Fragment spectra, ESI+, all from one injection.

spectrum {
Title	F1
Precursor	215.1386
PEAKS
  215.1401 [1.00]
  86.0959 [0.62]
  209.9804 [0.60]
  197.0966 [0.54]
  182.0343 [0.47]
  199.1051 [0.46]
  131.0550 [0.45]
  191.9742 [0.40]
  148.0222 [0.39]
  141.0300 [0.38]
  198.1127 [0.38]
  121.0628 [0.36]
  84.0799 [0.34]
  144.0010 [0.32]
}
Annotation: Best ion formula, uncertain: C10H19N2O3+. Much of the strong signal is not assigned to this ion. RT = 42 s

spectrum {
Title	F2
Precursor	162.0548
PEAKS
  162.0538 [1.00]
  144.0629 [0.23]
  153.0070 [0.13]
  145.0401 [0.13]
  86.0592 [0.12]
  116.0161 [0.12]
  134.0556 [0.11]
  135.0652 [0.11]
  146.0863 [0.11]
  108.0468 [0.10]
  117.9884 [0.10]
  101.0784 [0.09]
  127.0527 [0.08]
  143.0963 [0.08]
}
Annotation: By mass alone: 86.0592 C4H8NO+. No confident formula. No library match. RT = 33 s

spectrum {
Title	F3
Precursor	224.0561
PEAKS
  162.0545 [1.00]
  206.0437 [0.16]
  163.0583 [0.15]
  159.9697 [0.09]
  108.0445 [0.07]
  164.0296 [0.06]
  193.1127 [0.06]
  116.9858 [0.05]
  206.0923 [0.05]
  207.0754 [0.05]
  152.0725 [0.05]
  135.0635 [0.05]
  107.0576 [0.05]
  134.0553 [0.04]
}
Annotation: Likely formula C10H9NO5 ([M+H]+, ion C10H10NO5+). This scan alone may not settle the call. RT = 45 s.
Fragment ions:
206.0437 C10H8NO4+
162.0545 C9H8NO2+
108.0445 C6H6NO+
Candidates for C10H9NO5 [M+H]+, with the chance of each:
2,3-dihydro-3,5-dihydroxy-2-oxo-3-indoleacetic acid, O=C(O)CC1(O)C(=O)Nc2ccc(O)cc21: 0.32
3-(2-carboxyethanimidoyl)-2-hydroxybenzoic acid, N=C(CC(=O)O)c1cccc(C(=O)O)c1O: 0.03
none of these: 0.65

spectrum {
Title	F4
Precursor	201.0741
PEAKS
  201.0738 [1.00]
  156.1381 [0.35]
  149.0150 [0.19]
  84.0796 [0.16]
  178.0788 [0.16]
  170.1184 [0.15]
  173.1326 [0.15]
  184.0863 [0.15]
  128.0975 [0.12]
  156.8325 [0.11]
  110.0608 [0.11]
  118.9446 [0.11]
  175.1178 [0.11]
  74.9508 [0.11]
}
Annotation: No confident formula. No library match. RT = 42 s

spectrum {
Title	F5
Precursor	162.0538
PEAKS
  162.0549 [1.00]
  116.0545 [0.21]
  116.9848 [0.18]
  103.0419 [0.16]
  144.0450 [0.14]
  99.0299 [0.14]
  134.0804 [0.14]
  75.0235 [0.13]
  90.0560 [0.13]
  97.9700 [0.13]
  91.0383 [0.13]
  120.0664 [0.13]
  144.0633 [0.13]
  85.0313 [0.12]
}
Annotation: No confident formula. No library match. RT = 31 s

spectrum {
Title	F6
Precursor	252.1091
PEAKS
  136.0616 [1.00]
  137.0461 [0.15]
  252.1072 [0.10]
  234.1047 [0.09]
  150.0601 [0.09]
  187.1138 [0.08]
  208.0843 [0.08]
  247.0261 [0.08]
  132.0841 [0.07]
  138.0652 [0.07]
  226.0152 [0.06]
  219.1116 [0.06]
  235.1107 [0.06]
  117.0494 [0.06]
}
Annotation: [M+H]+ of C10H13N5O3; a weak lead is Deoxyadenosine, Nc1ncnc2c1ncn2C1CC(O)C(CO)O1 or something close to it. RT = 35 s.
Fragment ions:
252.1072 C10H14N5O3+ precursor
137.0461 C5H5N4O+
136.0616 C5H6N5+
Candidates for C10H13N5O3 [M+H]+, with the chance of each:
cordycepin, Nc1ncnc2c1ncn2C1OC(CO)CC1O: 0.25
Deoxyadenosine, Nc1ncnc2c1ncn2C1CC(O)C(CO)O1: 0.06
5'-deoxyadenosine, CC1OC(n2cnc3c(N)ncnc32)C(O)C1O: 0.05
Oxetanocin A, Nc1ncnc2c1ncn2C1OC(CO)C1CO: 0.03
none of these: 0.61

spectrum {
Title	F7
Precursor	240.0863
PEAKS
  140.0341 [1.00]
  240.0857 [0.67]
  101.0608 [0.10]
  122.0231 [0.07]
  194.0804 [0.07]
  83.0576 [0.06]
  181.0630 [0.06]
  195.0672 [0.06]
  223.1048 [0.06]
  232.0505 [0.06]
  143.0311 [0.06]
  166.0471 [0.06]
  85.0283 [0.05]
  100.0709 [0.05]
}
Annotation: Likely formula C11H13NO5 ([M+H]+, ion C11H14NO5+). RT = 47 s.
Fragment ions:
240.0857 C11H14NO5+ precursor
194.0804 C10H12NO3+
140.0341 C6H6NO3+
122.0231 C6H4NO2+
85.0283 C4H5O2+

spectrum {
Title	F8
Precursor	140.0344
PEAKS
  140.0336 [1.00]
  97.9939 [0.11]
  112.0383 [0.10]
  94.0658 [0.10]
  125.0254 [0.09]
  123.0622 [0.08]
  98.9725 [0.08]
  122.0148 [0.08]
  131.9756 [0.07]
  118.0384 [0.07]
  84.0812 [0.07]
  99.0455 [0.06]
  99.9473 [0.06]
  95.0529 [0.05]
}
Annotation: Ion formula C6H6NO3+; adduct and structure open. This scan alone may not settle the call. RT = 33 s

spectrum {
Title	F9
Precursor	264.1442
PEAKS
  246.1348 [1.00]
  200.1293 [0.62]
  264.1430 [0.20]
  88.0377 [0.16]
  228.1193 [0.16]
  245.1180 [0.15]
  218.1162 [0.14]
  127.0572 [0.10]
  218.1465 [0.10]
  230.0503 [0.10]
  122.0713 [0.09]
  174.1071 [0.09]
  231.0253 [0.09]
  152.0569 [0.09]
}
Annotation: Ion formula C11H22NO6+; adduct and structure open. This scan alone may not settle the call. RT = 39 s

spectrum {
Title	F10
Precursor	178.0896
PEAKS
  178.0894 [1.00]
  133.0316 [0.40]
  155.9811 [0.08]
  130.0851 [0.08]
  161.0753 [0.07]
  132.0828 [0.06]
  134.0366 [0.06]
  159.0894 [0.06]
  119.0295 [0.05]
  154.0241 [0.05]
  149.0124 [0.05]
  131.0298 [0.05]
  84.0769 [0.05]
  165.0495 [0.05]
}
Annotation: Ion formula C7H16NO2S+; adduct and structure open. RT = 36 s

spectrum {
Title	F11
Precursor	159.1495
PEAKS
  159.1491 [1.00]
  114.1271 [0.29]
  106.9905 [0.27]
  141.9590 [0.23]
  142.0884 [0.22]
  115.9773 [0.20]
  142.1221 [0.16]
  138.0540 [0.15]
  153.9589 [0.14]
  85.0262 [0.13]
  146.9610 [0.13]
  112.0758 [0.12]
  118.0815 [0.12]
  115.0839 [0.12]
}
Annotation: Likely formula C8H18N2O ([M+H]+, ion C8H19N2O+). Much of the strong signal is not assigned to this ion. RT = 38 s

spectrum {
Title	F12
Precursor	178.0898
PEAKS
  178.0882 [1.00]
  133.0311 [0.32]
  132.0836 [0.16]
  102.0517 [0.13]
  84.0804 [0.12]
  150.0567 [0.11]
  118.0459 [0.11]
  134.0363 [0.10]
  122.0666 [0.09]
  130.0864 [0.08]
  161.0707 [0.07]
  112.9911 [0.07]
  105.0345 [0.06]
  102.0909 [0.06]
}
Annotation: Likely formula C7H15NO2S ([M+H]+, ion C7H16NO2S+). RT = 38 s

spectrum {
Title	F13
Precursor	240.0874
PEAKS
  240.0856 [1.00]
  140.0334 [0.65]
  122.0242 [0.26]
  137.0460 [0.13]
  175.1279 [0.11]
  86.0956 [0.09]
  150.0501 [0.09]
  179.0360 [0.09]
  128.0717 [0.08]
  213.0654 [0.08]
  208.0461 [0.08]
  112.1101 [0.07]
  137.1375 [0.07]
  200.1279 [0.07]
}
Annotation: Likely formula C11H13NO5 ([M+H]+, ion C11H14NO5+). This scan alone may not settle the call. RT = 41 s.
Fragment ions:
240.0856 C11H14NO5+ precursor
140.0334 C6H6NO3+
137.0460 C7H7NO2+•
122.0242 C6H4NO2+

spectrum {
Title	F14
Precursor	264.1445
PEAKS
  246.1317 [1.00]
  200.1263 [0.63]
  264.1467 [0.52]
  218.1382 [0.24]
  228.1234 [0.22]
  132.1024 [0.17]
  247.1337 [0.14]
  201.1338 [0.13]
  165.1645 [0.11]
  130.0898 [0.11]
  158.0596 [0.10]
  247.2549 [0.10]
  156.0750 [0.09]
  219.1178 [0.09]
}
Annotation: Neutral losses: 2 H2O to 228.1234, CH2O2 to 218.1382, C5H8O4 to 132.1024. By mass alone: 132.1024 C6H14NO2+. No confident formula. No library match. RT = 46 s

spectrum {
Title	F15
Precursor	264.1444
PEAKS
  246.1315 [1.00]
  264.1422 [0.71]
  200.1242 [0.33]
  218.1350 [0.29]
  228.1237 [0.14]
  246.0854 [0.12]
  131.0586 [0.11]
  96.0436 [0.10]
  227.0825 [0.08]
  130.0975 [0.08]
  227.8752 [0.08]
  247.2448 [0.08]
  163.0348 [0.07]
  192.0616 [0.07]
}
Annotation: Neutral losses: 2 H2O to 228.1237. By mass alone: 130.0975 C5H12N3O+. No confident formula. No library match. RT = 46 s

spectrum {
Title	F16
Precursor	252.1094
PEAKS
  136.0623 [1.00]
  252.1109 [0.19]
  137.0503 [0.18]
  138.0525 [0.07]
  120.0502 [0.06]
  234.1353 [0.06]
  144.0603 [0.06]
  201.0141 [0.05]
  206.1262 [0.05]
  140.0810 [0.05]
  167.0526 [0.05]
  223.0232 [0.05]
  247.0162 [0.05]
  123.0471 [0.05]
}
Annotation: [M+H]+ of C10H13N5O3; a weak lead is cordycepin, Nc1ncnc2c1ncn2C1OC(CO)CC1O or something close to it. RT = 41 s.
Fragment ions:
252.1109 C10H14N5O3+ precursor
140.0810 C6H10N3O+
136.0623 C5H6N5+
Candidates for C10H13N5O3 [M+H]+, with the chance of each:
cordycepin, Nc1ncnc2c1ncn2C1OC(CO)CC1O: 0.34
none of these: 0.66

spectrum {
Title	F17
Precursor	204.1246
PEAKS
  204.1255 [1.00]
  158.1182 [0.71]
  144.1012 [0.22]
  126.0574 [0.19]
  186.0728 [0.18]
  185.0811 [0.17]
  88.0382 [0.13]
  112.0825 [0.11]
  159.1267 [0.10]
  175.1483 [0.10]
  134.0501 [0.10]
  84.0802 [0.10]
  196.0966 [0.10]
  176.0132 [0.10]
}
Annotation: Neutral losses: CH2O2 to 158.1182. By mass alone: 84.0802 C5H10N+. No confident formula. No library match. RT = 41 s

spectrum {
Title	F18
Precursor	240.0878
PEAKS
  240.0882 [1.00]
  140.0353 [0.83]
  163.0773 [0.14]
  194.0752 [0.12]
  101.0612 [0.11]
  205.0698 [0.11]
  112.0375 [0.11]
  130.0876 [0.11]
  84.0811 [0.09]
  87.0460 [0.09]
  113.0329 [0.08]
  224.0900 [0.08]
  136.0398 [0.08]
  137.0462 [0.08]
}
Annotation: By mass alone: 84.0811 C5H10N+. No confident formula. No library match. RT = 46 s

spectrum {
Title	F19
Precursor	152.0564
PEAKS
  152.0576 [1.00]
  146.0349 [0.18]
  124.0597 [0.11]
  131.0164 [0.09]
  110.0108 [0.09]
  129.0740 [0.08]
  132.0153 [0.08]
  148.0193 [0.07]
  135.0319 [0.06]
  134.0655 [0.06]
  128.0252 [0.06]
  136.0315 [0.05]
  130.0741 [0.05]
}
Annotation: Best ion formula, uncertain: C5H6N5O+. This scan alone may not settle the call. RT = 42 s

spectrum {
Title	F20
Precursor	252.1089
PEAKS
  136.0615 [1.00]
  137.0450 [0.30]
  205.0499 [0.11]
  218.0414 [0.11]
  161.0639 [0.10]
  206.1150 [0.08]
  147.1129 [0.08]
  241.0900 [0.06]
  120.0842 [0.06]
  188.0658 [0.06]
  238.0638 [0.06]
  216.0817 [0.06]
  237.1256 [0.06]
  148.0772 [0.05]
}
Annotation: [M+H]+ of C10H13N5O3; best candidate, uncertain: cordycepin, Nc1ncnc2c1ncn2C1OC(CO)CC1O. RT = 40 s.
Fragment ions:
137.0450 C5H5N4O+
136.0615 C5H6N5+
Candidates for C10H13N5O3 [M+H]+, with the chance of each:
cordycepin, Nc1ncnc2c1ncn2C1OC(CO)CC1O: 0.57
5'-deoxyadenosine, CC1OC(n2cnc3c(N)ncnc32)C(O)C1O: 0.05
none of these: 0.38

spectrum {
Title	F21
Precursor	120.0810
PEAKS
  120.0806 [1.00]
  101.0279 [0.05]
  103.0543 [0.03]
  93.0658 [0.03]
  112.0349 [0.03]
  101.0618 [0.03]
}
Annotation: Ion formula C8H10N+; adduct and structure open. RT = 34 s

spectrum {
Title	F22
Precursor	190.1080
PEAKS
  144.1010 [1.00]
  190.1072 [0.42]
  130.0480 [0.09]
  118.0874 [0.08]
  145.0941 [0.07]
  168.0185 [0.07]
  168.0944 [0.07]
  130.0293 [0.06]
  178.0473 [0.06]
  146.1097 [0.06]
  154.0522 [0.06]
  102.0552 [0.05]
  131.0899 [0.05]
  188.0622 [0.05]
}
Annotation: Best ion formula, uncertain: C8H16NO4+. Class: Carboxylic acids and derivatives. RT = 34 s.
Fragment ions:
190.1072 C8H16NO4+ precursor
144.1010 C7H14NO2+
102.0552 C4H8NO2+

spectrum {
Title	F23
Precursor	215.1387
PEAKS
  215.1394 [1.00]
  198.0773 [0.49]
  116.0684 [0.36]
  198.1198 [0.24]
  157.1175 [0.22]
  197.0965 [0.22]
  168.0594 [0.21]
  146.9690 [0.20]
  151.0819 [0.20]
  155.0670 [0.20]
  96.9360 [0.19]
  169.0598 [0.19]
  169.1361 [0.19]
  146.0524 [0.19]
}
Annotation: Best ion formula, uncertain: C10H19N2O3+. This scan alone may not settle the call. Much of the strong signal is not assigned to this ion. RT = 46 s

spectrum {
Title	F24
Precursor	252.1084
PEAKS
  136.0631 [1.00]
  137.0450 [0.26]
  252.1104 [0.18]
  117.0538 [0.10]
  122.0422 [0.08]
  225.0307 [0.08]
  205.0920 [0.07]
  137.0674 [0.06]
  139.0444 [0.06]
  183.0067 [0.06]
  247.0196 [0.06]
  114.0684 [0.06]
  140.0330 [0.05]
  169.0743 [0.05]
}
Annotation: Likely formula C10H13N5O3 ([M+H]+, ion C10H14N5O3+). This scan alone may not settle the call. RT = 38 s.
Fragment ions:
252.1104 C10H14N5O3+ precursor
137.0450 C5H5N4O+
136.0631 C7H8N2O+•
117.0538 C5H9O3+
Candidates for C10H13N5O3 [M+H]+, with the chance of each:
cordycepin, Nc1ncnc2c1ncn2C1OC(CO)CC1O: 0.06
5'-deoxyadenosine, CC1OC(n2cnc3c(N)ncnc32)C(O)C1O: 0.04
Oxetanocin A, Nc1ncnc2c1ncn2C1OC(CO)C1CO: 0.03
none of these: 0.87

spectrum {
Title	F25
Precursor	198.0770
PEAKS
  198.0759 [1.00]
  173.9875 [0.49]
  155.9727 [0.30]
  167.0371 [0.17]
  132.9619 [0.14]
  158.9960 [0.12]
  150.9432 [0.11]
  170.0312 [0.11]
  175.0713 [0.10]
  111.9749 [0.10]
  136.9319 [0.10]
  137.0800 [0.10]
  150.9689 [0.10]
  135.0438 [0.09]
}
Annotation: No confident formula. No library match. RT = 43 s

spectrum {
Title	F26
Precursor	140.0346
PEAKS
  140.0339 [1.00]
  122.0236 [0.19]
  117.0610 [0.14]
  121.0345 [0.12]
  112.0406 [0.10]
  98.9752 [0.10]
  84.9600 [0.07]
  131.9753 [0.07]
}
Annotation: Likely formula C6H5NO3 ([M+H]+, ion C6H6NO3+). RT = 32 s

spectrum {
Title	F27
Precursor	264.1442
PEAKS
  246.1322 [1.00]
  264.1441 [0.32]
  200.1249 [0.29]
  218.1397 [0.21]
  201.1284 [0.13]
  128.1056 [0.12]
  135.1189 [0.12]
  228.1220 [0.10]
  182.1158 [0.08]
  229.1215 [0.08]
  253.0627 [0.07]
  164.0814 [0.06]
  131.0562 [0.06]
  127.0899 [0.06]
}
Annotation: Best ion formula, uncertain: C11H22NO6+. Class: Carboxylic acids and derivatives. RT = 47 s.
Fragment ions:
264.1441 C11H22NO6+ precursor
246.1322 C11H20NO5+
228.1220 C11H18NO4+

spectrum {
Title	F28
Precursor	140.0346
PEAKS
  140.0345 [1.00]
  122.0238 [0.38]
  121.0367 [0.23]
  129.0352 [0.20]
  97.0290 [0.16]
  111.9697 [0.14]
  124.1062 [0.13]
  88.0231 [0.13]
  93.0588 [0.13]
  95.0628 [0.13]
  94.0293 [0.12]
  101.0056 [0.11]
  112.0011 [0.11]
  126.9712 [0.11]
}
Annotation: Likely formula C6H5NO3 ([M+H]+, ion C6H6NO3+). RT = 32 s

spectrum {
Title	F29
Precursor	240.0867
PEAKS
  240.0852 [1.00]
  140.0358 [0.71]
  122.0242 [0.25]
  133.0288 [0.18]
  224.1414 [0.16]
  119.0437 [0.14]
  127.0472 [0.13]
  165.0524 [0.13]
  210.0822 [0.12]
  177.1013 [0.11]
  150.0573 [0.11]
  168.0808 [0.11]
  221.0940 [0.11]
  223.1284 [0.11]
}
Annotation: Best ion formula, uncertain: C11H14NO5+. This scan alone may not settle the call. Much of the strong signal is not assigned to this ion. RT = 42 s

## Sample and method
Species: Mus musculus
MS platform: maXis
Preparation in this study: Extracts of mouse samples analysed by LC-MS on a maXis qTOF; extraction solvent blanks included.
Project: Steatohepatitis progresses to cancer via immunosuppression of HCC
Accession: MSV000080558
